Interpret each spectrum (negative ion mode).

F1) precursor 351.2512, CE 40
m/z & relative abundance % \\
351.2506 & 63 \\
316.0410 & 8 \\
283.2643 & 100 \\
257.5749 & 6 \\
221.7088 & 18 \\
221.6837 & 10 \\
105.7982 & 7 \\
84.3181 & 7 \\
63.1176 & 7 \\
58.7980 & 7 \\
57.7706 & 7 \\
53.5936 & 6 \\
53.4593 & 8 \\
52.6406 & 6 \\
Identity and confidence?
Tentative composition C21H35O4-. A better scan would help confirm this. Observed at 11.4 min.

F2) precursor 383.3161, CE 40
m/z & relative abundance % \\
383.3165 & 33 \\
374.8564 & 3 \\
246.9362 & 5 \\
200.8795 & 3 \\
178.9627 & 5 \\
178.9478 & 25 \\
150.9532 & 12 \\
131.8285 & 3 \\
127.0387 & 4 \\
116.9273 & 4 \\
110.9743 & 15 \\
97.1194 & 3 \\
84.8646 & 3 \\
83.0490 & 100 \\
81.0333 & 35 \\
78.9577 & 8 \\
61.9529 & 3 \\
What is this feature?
Tentative composition C23H43O4-. The spectrum may be mixed. Observed at 11.4 min.
Peaks:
  81.0333: C5H5O-
  83.0490: C5H7O-
  127.0387: C6H7O3-
  383.3165: precursor

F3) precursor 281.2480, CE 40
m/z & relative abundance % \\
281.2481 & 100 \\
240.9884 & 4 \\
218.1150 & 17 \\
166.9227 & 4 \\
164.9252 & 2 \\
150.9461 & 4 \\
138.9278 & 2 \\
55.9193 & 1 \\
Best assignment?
Tentative composition C18H33O2-. Observed at 11.5 min.

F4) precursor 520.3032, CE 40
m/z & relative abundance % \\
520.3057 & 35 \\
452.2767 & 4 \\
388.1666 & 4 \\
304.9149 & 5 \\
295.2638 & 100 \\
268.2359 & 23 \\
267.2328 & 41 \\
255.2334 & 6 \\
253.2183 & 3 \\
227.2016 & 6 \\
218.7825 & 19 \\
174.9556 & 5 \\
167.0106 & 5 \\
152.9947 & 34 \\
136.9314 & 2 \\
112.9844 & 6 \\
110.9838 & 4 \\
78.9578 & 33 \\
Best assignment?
Tentative composition C25H47NO8P-. Observed at 11.5 min.
Peaks:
  78.9578: O3P-
  152.9947: C3H6O5P-
  167.0106: C4H8O5P-
  227.2016: C14H27O2-
  267.2328: C17H31O2-
  295.2638: C19H35O2-
  520.3057: precursor

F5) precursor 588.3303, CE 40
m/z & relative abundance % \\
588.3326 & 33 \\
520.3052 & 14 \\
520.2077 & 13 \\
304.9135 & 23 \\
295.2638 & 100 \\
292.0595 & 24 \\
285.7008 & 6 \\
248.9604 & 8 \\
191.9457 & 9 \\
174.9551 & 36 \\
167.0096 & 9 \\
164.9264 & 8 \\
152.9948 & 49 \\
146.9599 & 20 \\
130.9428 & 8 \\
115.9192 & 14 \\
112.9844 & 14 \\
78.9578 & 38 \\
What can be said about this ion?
Tentative composition C29H51NO9P-. Observed at 11.5 min.
Peaks:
  78.9578: O3P-
  152.9948: C3H6O5P-
  167.0096: C4H8O5P-
  295.2638: C19H35O2-
  588.3326: precursor

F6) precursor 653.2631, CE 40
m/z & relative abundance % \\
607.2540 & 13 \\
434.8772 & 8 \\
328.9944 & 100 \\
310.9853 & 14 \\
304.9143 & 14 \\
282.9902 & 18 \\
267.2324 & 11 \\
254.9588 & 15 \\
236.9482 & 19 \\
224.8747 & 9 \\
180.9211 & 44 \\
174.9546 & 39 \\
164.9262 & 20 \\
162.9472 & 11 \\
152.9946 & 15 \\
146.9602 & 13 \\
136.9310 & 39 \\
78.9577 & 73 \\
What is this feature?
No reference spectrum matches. Formula: undetermined. Mass differences fit CH2O2 to 607.2540. Observed at 11.7 min.

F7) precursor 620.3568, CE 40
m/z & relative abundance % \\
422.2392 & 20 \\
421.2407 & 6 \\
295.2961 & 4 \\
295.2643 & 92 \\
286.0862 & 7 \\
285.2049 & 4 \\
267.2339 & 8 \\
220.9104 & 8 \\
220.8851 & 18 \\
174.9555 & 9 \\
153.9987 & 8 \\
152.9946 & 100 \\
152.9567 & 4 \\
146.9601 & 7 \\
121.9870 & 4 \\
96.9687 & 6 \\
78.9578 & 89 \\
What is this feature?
C30H55NO10P-; most likely C30H56NO10P as [M-H]-. No structure assigned. Likely class: Glycerophospholipids. Observed at 11.8 min.
Peaks:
  78.9578: O3P-
  96.9687: H2O4P-
  152.9946: C3H6O5P-
  285.2049: C16H29O4-
  286.0862: C19H12NO2-
Structure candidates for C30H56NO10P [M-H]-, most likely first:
  CCCCCCCC=CCCCCCCCC(=O)OCC(O)COP(=O)(O)OCC(NC(=O)CCCCCC)C(=O)O 0.30
  none of these 0.70

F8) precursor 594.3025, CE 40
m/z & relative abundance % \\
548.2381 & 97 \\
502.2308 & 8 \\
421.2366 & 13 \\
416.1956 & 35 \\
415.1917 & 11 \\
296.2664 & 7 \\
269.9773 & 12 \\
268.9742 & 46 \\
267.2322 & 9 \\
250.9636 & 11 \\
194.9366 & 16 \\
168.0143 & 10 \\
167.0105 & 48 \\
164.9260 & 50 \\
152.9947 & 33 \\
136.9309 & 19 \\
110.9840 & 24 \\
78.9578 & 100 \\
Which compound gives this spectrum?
C27H49NO11P-; most likely C27H50NO11P as [M-H]-. No structure assigned. The spectrum may be mixed. Observed at 11.9 min.
Peaks:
  78.9578: O3P-
  110.9840: CH4O4P-
  152.9947: C3H6O5P-
  167.0105: C4H8O5P-
  267.2322: C17H31O2-
  416.1956: C20H33O7P-•
  548.2381: C25H41O11P-•

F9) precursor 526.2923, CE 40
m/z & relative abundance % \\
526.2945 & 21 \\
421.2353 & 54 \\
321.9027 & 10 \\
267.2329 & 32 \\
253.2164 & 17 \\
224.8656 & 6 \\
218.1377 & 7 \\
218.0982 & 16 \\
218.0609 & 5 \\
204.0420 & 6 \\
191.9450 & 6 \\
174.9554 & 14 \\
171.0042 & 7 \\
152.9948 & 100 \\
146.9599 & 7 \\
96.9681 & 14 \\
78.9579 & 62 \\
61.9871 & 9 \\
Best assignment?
A weak lead: LPE 22:5, C27H46NO7P, [M-H]-. Observed at 11.9 min.
Peaks:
  78.9579: O3P-
  96.9681: H2O4P-
  152.9948: C3H6O5P-
  171.0042: C3H8O6P-
  204.0420: C7H11NO4P-
  218.0609: C15H8NO-
  218.1377: C10H20NO4-
  253.2164: C16H29O2-
  267.2329: C17H31O2-
  526.2945: precursor

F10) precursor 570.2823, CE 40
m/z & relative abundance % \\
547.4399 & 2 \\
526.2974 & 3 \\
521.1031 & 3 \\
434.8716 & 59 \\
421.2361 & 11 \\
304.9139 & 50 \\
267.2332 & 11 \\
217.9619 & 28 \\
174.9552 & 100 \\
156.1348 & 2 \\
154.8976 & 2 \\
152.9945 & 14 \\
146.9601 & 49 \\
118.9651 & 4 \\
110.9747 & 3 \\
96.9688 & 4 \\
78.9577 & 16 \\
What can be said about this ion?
Tentative composition C28H45NO9P-. The call may need more than this one scan. Much of the strong signal is not assigned to this ion. The spectrum may be mixed. Observed at 11.9 min.

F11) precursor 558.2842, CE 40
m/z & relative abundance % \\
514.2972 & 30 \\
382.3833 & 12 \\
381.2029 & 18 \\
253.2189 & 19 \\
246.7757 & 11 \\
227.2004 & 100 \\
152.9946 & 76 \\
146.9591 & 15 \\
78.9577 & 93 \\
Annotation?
Tentative composition C27H45NO9P-. Observed at 11.9 min.
Peaks:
  78.9577: O3P-
  152.9946: C3H6O5P-
  227.2004: C14H27O2-
Structure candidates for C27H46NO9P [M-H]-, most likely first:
  CCCCCC=CCC=CCC=CCCCCC(=O)NCCOP(=O)(O)OCC(COC(C)=O)OC(C)=O 0.39
  CCC=CCC=CCC=CCCCCCCCC(=O)NCCOP(=O)(O)OCC(COC(C)=O)OC(C)=O 0.05
  none of these 0.56

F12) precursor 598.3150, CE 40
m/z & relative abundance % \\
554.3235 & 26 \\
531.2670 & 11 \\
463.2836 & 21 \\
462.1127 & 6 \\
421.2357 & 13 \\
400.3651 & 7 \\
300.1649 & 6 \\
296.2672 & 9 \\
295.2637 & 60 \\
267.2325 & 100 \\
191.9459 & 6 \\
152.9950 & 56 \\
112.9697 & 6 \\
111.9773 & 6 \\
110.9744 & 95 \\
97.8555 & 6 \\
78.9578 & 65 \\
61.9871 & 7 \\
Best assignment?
A weak lead: LPS 24:5, C30H50NO9P, [M-H]-. Observed at 12.0 min.
Peaks:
  78.9578: O3P-
  152.9950: C3H6O5P-
  267.2325: C17H31O2-
  295.2637: C19H35O2-
  463.2836: C26H42NO4P-•
  531.2670: C26H44O9P-
  554.3235: C29H49NO7P-

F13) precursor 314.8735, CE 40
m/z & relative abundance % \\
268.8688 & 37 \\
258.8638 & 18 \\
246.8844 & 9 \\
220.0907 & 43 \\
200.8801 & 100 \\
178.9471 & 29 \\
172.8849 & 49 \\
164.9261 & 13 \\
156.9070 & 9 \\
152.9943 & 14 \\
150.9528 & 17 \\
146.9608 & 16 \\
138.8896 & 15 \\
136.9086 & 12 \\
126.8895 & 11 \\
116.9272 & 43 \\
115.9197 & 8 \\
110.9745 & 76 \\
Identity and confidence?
Reads as inorganic or metal-containing ion. Observed at 12.0 min.

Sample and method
Organism: Edwardsiella tarda
Instrument: Agilent 6470A
Preparation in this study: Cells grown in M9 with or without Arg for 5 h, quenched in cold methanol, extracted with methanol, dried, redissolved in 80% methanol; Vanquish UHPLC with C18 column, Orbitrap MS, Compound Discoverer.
Time: 5 h
Material: Bacterial cells
Strain: ATCC 15947
Medium: M9 minimal medium
Treatment: control (no arginine)
Project: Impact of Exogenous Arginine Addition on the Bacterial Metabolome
